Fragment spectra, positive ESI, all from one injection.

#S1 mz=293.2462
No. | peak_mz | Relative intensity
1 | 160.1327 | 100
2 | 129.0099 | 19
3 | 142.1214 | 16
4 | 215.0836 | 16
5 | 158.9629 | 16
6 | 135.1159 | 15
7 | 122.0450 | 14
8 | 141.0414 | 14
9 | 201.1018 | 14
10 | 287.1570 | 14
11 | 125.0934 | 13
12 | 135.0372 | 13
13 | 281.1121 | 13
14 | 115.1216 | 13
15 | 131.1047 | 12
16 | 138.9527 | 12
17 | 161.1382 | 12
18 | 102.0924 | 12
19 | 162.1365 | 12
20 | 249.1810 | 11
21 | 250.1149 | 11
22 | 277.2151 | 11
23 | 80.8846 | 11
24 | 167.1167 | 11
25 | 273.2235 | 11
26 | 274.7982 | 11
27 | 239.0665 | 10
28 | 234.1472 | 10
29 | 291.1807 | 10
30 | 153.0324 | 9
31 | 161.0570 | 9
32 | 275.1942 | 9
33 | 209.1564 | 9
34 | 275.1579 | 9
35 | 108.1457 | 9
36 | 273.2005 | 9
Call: [M+H]+ of C14H32N2O4; best candidate, uncertain: Edetol, CC(O)CN(CCN(CC(C)O)CC(C)O)CC(C)O. RT 278 s.

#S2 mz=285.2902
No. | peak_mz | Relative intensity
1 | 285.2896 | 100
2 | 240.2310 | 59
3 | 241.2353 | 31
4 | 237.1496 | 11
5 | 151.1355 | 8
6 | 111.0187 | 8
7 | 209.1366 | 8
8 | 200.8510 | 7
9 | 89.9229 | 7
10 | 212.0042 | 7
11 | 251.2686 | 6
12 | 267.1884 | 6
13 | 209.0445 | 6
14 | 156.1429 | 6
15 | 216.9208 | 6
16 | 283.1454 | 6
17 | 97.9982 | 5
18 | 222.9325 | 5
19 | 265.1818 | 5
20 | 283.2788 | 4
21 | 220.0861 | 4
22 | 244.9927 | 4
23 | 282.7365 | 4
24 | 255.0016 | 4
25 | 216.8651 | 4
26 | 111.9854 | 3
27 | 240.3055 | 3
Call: Best ion formula, uncertain: C17H37N2O+. RT 281 s.

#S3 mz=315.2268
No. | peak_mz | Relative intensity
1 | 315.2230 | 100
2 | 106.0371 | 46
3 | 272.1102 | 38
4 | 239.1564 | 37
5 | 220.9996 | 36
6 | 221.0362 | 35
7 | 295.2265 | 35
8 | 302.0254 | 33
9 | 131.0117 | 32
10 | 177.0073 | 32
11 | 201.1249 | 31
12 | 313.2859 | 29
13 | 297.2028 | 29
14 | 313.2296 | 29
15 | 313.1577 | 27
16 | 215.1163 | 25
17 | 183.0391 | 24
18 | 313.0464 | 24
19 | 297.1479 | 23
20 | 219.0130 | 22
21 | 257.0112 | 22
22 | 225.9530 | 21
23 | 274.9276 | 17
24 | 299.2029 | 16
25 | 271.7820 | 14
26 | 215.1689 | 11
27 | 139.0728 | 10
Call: Best ion formula, uncertain: C14H32N2NaO4+. This ion alone may not settle the call. Some main peaks are unassigned, so the spectrum may be mixed. RT 285 s.

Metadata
Organism or sample type: Homo sapiens
Acquired on: maXis
Study design: Skin swabs from many body sites of two healthy volunteers were analysed by LC-MS/MS to map the molecular composition of the skin surface in 3D. Beauty products used by the subjects and blanks are also included.
Run details: method: electrospray ionization (positive), C18 reverse phase, maXis Impact; clinical group: healthy; extract: ethanol-water (1:1); material: skin swab
Study: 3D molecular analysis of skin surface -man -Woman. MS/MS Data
